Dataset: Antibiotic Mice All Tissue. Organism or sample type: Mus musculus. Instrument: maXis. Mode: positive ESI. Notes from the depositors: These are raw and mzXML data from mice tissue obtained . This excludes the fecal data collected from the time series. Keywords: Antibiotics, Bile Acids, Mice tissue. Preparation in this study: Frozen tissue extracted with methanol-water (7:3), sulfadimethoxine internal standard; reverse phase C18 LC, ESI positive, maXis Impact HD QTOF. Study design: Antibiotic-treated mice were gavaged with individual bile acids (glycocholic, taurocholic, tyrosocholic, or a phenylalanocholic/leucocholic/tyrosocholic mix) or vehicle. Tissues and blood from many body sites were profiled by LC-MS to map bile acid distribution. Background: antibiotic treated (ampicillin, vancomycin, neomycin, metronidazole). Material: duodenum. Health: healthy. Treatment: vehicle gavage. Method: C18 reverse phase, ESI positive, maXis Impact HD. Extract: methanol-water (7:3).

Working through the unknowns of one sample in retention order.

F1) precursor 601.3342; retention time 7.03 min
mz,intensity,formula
97.1015,24,
98.9846,64,H4O4P+
155.0113,194,
173.0206,37,
184.0730,23,
261.0391,42,C13H9O6+
267.2671,31,
335.0723,56,C9H20O11P+
341.3035,999,C21H41O3+
342.3085,238,
343.3165,27,
421.2675,22,
ID: Likely the lipid LPI 18:0 (C27H53O12P, [M+H]+).

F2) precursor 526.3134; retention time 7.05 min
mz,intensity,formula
86.0977,31,
95.0847,45,C7H11+
98.9837,70,H4O4P+
104.1085,100,
105.1117,41,
109.1008,56,C8H13+
123.1167,25,
135.1214,27,
137.1315,26,
163.1483,33,
173.0223,78,
184.0727,452,C5H15NO4P+
185.0534,25,
185.0773,112,
186.0733,25,
285.2743,53,
339.2874,79,C21H39O3+
341.2163,28,
341.3058,999,C21H41O3+
342.3119,203,
354.2970,81,C21H40NO3+
523.3696,29,
ID: A weak lead: LPS 18:0, C24H48NO9P, [M+H]+.

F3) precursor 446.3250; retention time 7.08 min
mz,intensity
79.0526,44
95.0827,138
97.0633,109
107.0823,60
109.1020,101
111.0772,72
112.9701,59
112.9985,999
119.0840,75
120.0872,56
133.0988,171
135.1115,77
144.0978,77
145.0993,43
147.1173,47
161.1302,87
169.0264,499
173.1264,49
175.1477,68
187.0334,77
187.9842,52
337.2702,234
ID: Best ion formula, uncertain: C27H44NO4+. This scan alone may not settle the call. Much of the strong signal is not assigned to this ion.

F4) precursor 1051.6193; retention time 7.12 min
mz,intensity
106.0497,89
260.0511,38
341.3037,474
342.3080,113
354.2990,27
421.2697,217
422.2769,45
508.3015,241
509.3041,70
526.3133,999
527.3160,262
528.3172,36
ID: Ion formula C48H97N2O18P2+; adduct and structure open. Much of the strong signal is not assigned to this ion.

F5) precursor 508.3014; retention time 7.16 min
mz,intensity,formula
86.0964,54,C5H12N+
88.0385,38,
95.0827,34,
104.1068,212,C5H14NO+
124.9991,151,C2H6O4P+
155.0133,75,
156.0167,37,
184.0720,999,C5H15NO4P+
185.0701,58,
229.1165,39,
242.0536,35,
267.2573,38,
474.2099,40,
ID: Likely formula C24H46NO8P ([M+H]+, ion C24H47NO8P+). Class: Glycerophospholipids.

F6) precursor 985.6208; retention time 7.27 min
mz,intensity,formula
184.0726,999,
185.0732,64,
341.3060,194,
342.3045,62,
421.2685,67,
461.2717,39,
482.3224,40,
486.8436,43,
496.3434,50,
504.3055,552,
505.3091,60,
506.3571,67,
508.2918,70,
524.3677,687,
525.3801,146,
526.3159,109,
526.3616,44,
546.3548,216,C28H53NO7P+
547.3419,69,
548.3541,35,
ID: Best ion formula, uncertain: C46H96N2NaO14P2+. This scan alone may not settle the call.

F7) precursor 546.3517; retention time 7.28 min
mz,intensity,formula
86.0971,55,C5H12N+
95.0890,24,
97.0982,21,
104.1057,62,C5H14NO+
109.1019,52,
123.1164,20,
146.9817,999,C2H5NaO4P+
164.9886,29,
176.9833,22,
184.0726,237,
207.9994,28,
285.2747,55,
341.3057,489,
342.3077,149,
343.3069,23,
443.2448,28,
461.2615,48,C21H43NaO7P+
477.2219,30,
487.2790,230,C23H45NaO7P+
488.2833,68,
ID: Likely the lipid LPC 18:0 (C26H54NO7P, [M+Na]+).

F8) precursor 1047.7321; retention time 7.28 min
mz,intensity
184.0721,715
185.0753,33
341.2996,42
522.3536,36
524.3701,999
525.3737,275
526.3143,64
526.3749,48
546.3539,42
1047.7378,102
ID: Best ion formula, uncertain: C52H109N2O14P2+. Much of the strong signal is not assigned to this ion.
